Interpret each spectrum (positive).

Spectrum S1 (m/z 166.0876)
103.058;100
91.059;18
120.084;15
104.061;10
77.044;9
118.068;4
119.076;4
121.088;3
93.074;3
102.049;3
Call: Tentative composition C9H12NO2+. Some main peaks are unassigned, so the spectrum may be mixed. tR 61 s.

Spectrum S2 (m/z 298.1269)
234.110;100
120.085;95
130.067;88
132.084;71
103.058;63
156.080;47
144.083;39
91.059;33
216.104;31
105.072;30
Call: Composition C14H20NO6+; not identified further. This scan alone may not settle the call. Some main peaks are unassigned, so the spectrum may be mixed. tR 62 s.

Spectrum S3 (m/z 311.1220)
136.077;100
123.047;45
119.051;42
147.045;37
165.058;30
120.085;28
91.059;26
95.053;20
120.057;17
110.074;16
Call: Composition C14H19N2O6+; not identified further. This scan alone may not settle the call. Some main peaks are unassigned, so the spectrum may be mixed. tR 77 s.

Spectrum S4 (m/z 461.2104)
242.100;100 = C9H17NNaO5+
243.104;17
130.052;11
173.134;10
129.105;9
212.103;9
84.049;8
224.093;7
129.069;7 = C10H9+
197.128;6 = C10H17N2O2+
Call: Tentative composition C18H34N2NaO10+. This scan alone may not settle the call. (p = 0.63). tR 80 s.

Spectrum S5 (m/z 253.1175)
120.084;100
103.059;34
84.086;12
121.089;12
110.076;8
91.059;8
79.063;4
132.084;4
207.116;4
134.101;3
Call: Composition C12H17N2O4+; not identified further. Some main peaks are unassigned, so the spectrum may be mixed. tR 100 s.

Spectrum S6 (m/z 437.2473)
156.079;100
235.117;25
253.131;25 = C13H19NO4+•
110.074;20
167.083;12
136.083;10
212.102;10 = C9H14N3O3+
183.114;10 = C9H15N2O2+
84.089;10
84.052;10
Call: Tentative composition C20H33N6O5+. This scan alone may not settle the call. (p = 0.72). tR 112 s.

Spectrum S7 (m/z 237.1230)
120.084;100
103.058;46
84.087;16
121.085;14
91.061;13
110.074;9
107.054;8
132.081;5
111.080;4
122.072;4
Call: Ion C12H17N2O3+, likely [M+H]+ of C12H16N2O3; structure open. Some main peaks are unassigned, so the spectrum may be mixed. tR 118 s.

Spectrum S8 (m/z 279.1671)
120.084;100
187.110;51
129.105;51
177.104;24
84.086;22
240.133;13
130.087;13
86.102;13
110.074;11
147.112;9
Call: Small ions: 147.112 C6H15N2O2+. No confident formula. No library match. tR 123 s.

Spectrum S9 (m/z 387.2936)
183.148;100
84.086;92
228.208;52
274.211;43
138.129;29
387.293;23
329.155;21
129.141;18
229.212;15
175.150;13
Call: No confident formula. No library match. tR 125 s.

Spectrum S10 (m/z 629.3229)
388.182;100 = C15H26N5O7+
242.115;23 = C11H12N7+
234.111;22
389.183;18
370.170;7 = C14H28NO10+
147.080;7 = C10H11O+
130.053;7
131.123;7
235.107;6
291.139;5 = C20H19O2+
Call: Ion C26H45N8O10+, likely [M+H]+ of C26H44N8O10; structure open. This scan alone may not settle the call. (p = 0.72). tR 126 s.

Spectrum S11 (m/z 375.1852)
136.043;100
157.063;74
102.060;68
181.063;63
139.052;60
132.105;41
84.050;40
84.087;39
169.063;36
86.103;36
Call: Composition C15H27N4O7+; not identified further. This scan alone may not settle the call. tR 126 s.

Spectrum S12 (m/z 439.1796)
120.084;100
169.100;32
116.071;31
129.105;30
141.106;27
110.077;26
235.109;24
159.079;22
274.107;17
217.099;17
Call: Small ions: 116.071 C5H10NO2+. No confident formula. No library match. tR 131 s.

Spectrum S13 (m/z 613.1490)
136.065;100
348.066;49
152.059;37
97.034;27
188.070;17
193.098;14 = C10H13N2O2+
462.090;13
129.106;12
349.066;11
137.066;9
Call: Ion C20H26N10O11P+, likely [M+H]+ of C20H25N10O11P; structure open. Class: Purine nucleotides. (p = 0.76). tR 133 s.
Structure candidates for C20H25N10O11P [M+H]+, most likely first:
- Nc1nc2c(ncn2C2OC(COP(=O)(O)OC3C(CO)OC(n4cnc5c(N)ncnc54)C3O)C(O)C2O)c(=O)[nH]1: 0.20
- Nc1nc2c(ncn2C2OC(CO)C(OP(=O)(O)OCC3OC(n4cnc5c(N)ncnc54)C(O)C3O)C2O)c(=O)[nH]1: 0.18
- Nc1nc2c(ncn2C2OC(CO)C(O)C2OP(=O)(O)OCC2OC(n3cnc4c(N)ncnc43)C(O)C2O)c(=O)[nH]1: 0.13
- COC1OC(n2cnc3c(N)ncnc32)C(O)C1OP(=O)(O)OCC1OC(n2cnc3c(=O)[nH]c(N)nc32)C(O)C1O: 0.04
- COC1OC(n2cnc3c(=O)[nH]c(N)nc32)C(OP(=O)(O)OCC2OC(n3cnc4c(N)ncnc43)C(O)C2O)C1O: 0.04
- something else: 0.41

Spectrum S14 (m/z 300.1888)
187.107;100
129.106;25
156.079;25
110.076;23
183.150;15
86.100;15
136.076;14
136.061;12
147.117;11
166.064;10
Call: No confident formula. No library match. tR 136 s.

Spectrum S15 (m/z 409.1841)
188.072;100 = C11H10NO2+
146.062;42
144.082;11
189.072;9
159.093;8
129.105;7
205.099;6
118.069;5
116.075;5
120.082;5 = C8H10N+
Call: Ion C22H25N4O4+, likely [M+H]+ of C22H24N4O4; structure open. This scan alone may not settle the call. (p = 0.81). tR 137 s.

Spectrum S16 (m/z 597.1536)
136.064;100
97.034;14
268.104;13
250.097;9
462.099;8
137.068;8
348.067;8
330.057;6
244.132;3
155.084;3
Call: Ion C20H26N10O10P+, likely [M+H]+ of C20H25N10O10P; structure open. Class: Purine nucleotides. (p = 0.84). tR 138 s.
Structure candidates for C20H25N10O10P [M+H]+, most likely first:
- Nc1ncnc2c1ncn2C1OC(COP(=O)(O)OC2C(CO)OC(n3cnc4c(N)ncnc43)C2O)C(O)C1O: 0.48
- Nc1ncnc2c1ncn2C1OC(COP(=O)(O)OC2C(O)C(CO)OC2n2cnc3c(N)ncnc32)C(O)C1O: 0.13
- Nc1ncnc2c1ncn2C1OC(COO)CC1OP(=O)(O)OCC1OC(n2cnc3c(N)ncnc32)C(O)C1O: 0.03
- something else: 0.36

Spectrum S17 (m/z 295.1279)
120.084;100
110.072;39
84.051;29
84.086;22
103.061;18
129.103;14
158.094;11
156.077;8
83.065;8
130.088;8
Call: Composition C14H19N2O5+; not identified further. This scan alone may not settle the call. Some main peaks are unassigned, so the spectrum may be mixed. tR 140 s.

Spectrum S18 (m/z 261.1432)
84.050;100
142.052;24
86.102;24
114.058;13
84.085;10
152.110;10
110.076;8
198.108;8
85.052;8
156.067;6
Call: Tentative composition C11H21N2O5+. Some main peaks are unassigned, so the spectrum may be mixed. tR 142 s.

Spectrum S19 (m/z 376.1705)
217.082;100 = C8H13N2O5+
181.061;58 = C8H9N2O3+
159.080;39 = C11H11O+
129.106;38
86.101;31
189.122;30
132.107;29
201.127;29 = C14H17O+
175.118;28
187.084;28
Call: Tentative composition C15H26N3O8+. This scan alone may not settle the call. (p = 0.69). tR 145 s.
Structure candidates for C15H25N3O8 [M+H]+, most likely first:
- Asp-Glu-Leu, CC(C)CC(NC(=O)C(CCC(=O)O)NC(=O)C(N)CC(=O)O)C(=O)O: 0.10
- Glu-Asp-Leu, CC(C)CC(NC(=O)C(CC(=O)O)NC(=O)C(N)CCC(=O)O)C(=O)O: 0.08
- Glu-Asp-Ile, CCC(C)C(NC(=O)C(CC(=O)O)NC(=O)C(N)CCC(=O)O)C(=O)O: 0.05
- Asp-Glu-Ile, CCC(C)C(NC(=O)C(CCC(=O)O)NC(=O)C(N)CC(=O)O)C(=O)O: 0.05
- something else: 0.72

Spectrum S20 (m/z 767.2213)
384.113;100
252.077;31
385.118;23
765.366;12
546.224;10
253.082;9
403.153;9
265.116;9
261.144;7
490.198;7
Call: The ion at 384.113 would be the monomer if this is a proton-bound dimer. No confident formula. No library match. tR 145 s.

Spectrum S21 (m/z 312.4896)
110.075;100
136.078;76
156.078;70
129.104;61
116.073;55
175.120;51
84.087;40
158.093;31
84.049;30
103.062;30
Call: No confident formula. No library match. tR 146 s.

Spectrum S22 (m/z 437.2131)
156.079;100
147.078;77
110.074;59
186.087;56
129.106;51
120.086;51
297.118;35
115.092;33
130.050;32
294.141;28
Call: Small ions: 130.050 C5H8NO3+. No confident formula. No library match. tR 147 s.

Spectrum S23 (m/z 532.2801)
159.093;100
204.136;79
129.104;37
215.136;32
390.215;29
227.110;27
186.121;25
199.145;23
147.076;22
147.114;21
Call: Small ions: 147.076 C5H11N2O3+. No confident formula. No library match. tR 148 s.

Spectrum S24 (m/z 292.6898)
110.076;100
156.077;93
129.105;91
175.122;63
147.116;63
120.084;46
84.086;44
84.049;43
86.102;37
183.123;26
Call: No confident formula. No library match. tR 148 s.

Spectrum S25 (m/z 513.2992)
186.125;100
129.105;83
215.140;53 = C10H19N2O3+
281.160;17
187.129;11
130.107;7
216.138;6 = C14H18NO+
299.171;6 = C13H23N4O4+
169.096;6 = C8H13N2O2+
84.086;6
Call: Ion C23H41N6O7+, likely [M+H]+ of C23H40N6O7; structure open. (p = 0.80). tR 148 s.
Structure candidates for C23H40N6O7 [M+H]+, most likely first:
- CC(=O)NC(C)C(=O)NCC(=O)NC(CCCCN)C(=O)N1CCCC1C(=O)NC(C(=O)O)C(C)C (in silico): 0.13
- something else: 0.87

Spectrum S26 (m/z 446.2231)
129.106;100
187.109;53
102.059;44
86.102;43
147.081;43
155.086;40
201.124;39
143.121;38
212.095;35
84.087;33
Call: Small ions: 155.086 C12H11+. No confident formula. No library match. tR 149 s.

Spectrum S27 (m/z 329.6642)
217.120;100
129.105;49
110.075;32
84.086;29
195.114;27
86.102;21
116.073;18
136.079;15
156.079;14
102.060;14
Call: No confident formula. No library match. tR 150 s.

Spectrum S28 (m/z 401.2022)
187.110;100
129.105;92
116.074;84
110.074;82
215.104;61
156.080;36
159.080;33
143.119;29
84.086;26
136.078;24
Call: Tentative composition C17H29N4O7+. This spectrum alone may not be enough to confirm it. tR 150 s.

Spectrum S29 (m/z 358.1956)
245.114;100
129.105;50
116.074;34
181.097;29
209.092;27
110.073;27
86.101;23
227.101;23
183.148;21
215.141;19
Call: Ion C16H28N3O6+, likely [M+H]+ of C16H27N3O6; structure open. tR 150 s.

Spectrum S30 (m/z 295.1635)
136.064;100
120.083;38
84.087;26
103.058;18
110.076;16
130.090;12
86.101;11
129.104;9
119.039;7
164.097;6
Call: Tentative composition C15H23N2O4+. This scan alone may not settle the call. Some main peaks are unassigned, so the spectrum may be mixed. tR 151 s.

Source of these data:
Organism or sample type: Mus musculus
Instrument: maXis 4G
Extract: methanol-water (7:3)
Treatment: glycocholic acid gavage
Material: duodenum
Data set: Bile acids gavage experiment
Keywords: bile acids, mice
Repository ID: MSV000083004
